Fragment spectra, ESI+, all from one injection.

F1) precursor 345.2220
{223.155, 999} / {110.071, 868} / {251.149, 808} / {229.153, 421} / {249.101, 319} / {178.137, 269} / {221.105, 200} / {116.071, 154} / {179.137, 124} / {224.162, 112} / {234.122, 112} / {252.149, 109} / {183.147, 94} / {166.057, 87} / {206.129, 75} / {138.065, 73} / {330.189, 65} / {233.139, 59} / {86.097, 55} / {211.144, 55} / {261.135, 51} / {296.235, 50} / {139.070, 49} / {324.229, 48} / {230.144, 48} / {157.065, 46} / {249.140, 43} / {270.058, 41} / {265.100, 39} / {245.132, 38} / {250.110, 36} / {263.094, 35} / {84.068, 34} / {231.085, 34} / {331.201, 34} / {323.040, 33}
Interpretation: Probably not a sample metabolite as such: magnesium adduct ion, MgC13H34N2O5Na+. Observed at 219 s.

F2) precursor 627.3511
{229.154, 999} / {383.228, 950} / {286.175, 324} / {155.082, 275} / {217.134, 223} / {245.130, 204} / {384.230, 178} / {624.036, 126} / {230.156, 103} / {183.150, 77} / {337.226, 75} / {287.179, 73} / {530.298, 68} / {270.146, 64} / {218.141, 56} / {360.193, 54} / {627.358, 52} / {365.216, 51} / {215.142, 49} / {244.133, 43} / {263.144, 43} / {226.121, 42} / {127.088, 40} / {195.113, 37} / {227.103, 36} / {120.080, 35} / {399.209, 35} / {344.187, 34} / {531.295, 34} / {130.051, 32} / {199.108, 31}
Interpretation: [M+H]+ of C32H46N6O7; a weak lead is Isoleucine, L-prolyl-phenylalanyl-prolylglycyl-prolyl-, CCC(C)C(NC(=O)C1CCCN1C(=O)CNC(=O)C1CCCN1C(=O)C(Cc1ccccc1)NC(=O)C1CCCN1)C(=O)O or something close to it. Class: Polypeptides. This scan alone may not settle the call. Observed at 218 s.
Annotated peaks: 530.298 = C27H40N5O6+ (loss of C5H7NO); 244.133 = C15H18NO2+; 229.154 = C11H21N2O3+; 217.134 = C13H17N2O+; 215.142 = C15H19O+; 183.150 = C10H19N2O+; 155.082 = C7H11N2O2+; 127.088 = C6H11N2O+
Structure candidates for C32H46N6O7 [M+H]+, most likely first: Isoleucine, L-prolyl-phenylalanyl-prolylglycyl-prolyl-, CCC(C)C(NC(=O)C1CCCN1C(=O)CNC(=O)C1CCCN1C(=O)C(Cc1ccccc1)NC(=O)C1CCCN1)C(=O)O (66%); CC(C)CC(NC(=O)C1CCCN1C(=O)CNC(=O)C1CCCN1C(=O)C(Cc1ccccc1)NC(=O)C1CCCN1)C(=O)O (in silico) (3%); none of these (31%)

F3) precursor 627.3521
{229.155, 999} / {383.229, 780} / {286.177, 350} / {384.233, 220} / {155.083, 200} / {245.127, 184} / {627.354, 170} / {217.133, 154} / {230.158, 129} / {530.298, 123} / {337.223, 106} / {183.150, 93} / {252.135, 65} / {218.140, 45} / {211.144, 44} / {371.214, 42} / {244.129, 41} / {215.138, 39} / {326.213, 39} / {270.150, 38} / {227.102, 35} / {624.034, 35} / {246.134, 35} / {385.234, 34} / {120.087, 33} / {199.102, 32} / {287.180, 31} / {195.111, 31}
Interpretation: [M+H]+ of C32H46N6O7; a weak lead is Isoleucine, L-prolyl-phenylalanyl-prolylglycyl-prolyl-, CCC(C)C(NC(=O)C1CCCN1C(=O)CNC(=O)C1CCCN1C(=O)C(Cc1ccccc1)NC(=O)C1CCCN1)C(=O)O or something close to it. Class: Polypeptides. Observed at 224 s.
Annotated peaks: 627.354 = precursor; 530.298 = C27H40N5O6+ (loss of C5H7NO); 252.135 = C12H18N3O3+; 244.129 = C10H18N3O4+; 229.155 = C11H21N2O3+; 217.133 = C13H17N2O+; 211.144 = C11H19N2O2+; 183.150 = C10H19N2O+
Structure candidates for C32H46N6O7 [M+H]+, most likely first: Isoleucine, L-prolyl-phenylalanyl-prolylglycyl-prolyl-, CCC(C)C(NC(=O)C1CCCN1C(=O)CNC(=O)C1CCCN1C(=O)C(Cc1ccccc1)NC(=O)C1CCCN1)C(=O)O (70%); CC(C)CC(NC(=O)C1CCCN1C(=O)CNC(=O)C1CCCN1C(=O)C(Cc1ccccc1)NC(=O)C1CCCN1)C(=O)O (in silico) (3%); none of these (27%)

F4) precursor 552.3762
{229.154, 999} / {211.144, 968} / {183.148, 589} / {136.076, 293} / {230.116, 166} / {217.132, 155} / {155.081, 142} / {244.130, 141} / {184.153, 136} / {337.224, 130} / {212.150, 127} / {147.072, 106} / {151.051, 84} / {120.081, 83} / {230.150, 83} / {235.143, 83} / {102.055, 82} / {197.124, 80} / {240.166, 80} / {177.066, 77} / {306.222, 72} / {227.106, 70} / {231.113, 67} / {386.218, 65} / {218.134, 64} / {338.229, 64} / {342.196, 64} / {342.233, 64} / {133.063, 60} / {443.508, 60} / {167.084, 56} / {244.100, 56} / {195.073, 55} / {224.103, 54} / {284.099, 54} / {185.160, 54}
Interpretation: Ion C28H50N5O6+, likely [M+H]+ of C28H49N5O6; structure open. Observed at 236 s.
Annotated peaks: 342.233 = C12H32N5O6+; 337.224 = C17H29N4O3+; 284.099 = C10H14N5O5+; 244.130 = C10H18N3O4+; 240.166 = C7H22N5O4+; 235.143 = C13H19N2O2+; 231.113 = C13H15N2O2+; 230.150 = C10H20N3O3+; 229.154 = C11H21N2O3+; 227.106 = C15H15O2+; 224.103 = C10H14N3O3+; 217.132 = C13H17N2O+; 211.144 = C11H19N2O2+; 197.124 = C5H17N4O4+; 195.073 = C4H11N4O5+; 177.066 = C9H9N2O2+; 167.084 = C13H11+; 155.081 = C7H11N2O2+; 151.051 = C7H7N2O2+; 136.076 = C8H10NO+; 120.081 = C8H10N+; 102.055 = C4H8NO2+
Structure candidates for C28H49N5O6 [M+H]+, most likely first: CCC(C)C(N)C(=O)N1CCCC1C(=O)NC(C(=O)N1CCCC1C(=O)NC(C(=O)O)C(C)CC)C(C)CC (in silico) (16%); CC(C)CC(N)C(=O)N1CCCC1C(=O)NC(CC(C)C)C(=O)N1CCCC1C(=O)NC(CC(C)C)C(=O)O (5%); none of these (79%)

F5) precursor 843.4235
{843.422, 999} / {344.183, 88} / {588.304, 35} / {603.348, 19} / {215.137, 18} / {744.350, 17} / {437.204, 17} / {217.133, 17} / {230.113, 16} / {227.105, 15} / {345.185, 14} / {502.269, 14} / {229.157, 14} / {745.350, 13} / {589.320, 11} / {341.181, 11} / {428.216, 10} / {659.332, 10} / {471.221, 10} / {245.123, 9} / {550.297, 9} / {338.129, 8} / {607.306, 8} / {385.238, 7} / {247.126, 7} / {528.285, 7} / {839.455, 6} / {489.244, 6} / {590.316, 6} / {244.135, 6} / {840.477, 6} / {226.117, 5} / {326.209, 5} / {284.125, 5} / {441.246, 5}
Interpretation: Ion C38H60N8NaO12+, likely [M+Na]+ of C38H60N8O12; structure open. This ion alone may not settle the call. Observed at 221 s.

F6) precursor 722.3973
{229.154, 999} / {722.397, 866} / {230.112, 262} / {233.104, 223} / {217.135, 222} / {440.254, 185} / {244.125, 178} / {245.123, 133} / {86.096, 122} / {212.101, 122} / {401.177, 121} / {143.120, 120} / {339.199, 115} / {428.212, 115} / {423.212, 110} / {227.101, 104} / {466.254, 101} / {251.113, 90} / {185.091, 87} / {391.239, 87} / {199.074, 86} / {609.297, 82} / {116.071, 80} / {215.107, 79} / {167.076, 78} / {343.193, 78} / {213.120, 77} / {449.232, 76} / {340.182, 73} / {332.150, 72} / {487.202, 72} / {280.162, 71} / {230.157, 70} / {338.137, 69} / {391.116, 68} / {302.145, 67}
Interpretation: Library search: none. Formula: undetermined. Low-mass fragments fit 116.071 C5H10NO2+, 86.096 C5H12N+. Observed at 237 s.

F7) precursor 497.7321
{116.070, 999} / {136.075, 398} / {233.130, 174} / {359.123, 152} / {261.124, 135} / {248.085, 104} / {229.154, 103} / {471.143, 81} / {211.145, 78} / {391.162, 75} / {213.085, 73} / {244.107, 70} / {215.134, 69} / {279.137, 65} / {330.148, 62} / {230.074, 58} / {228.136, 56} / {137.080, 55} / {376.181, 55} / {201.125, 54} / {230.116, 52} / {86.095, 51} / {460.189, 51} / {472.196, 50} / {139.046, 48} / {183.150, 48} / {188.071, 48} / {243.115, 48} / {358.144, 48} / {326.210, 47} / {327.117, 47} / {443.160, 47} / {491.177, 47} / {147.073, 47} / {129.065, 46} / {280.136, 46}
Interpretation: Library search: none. Formula: undetermined. Low-mass fragments fit 116.070 C5H10NO2+, 86.095 C5H12N+. Observed at 227 s.

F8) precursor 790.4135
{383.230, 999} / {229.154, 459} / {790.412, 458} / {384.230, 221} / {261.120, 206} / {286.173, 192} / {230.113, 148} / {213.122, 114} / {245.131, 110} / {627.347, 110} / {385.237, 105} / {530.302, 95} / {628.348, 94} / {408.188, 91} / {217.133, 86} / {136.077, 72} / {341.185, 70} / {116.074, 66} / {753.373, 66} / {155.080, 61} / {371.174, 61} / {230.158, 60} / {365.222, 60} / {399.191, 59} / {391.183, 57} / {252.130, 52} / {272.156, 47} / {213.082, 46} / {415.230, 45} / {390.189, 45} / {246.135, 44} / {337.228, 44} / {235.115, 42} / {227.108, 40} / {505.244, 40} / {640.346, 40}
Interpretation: [M+H]+ of C41H55N7O9; a weak lead is CCC(C)C(NC(=O)C1CCCN1C(=O)CNC(=O)C1CCCN1C(=O)C(Cc1ccccc1)NC(=O)C1CCCN1C(=O)C(N)Cc1ccc(O)cc1)C(=O)O or something close to it. Observed at 233 s.
Annotated peaks: 790.412 = precursor; 337.228 = C22H29N2O+; 272.156 = C7H22N5O6+; 252.130 = C7H18N5O5+; 229.154 = C11H21N2O3+; 217.133 = C13H17N2O+; 213.122 = C10H17N2O3+; 213.082 = C4H13N4O6+; 136.077 = C8H10NO+
Structure candidates for C41H55N7O9 [M+H]+, most likely first: CCC(C)C(NC(=O)C1CCCN1C(=O)CNC(=O)C1CCCN1C(=O)C(Cc1ccccc1)NC(=O)C1CCCN1C(=O)C(N)Cc1ccc(O)cc1)C(=O)O (67%); none of these (33%)

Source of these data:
Instrument: maXis
Treatment: Cholic acid
Setting: bioreactor
Time: 0 h
Project: Bile Acid Bioreactor Samples
Tags: Bile Acids
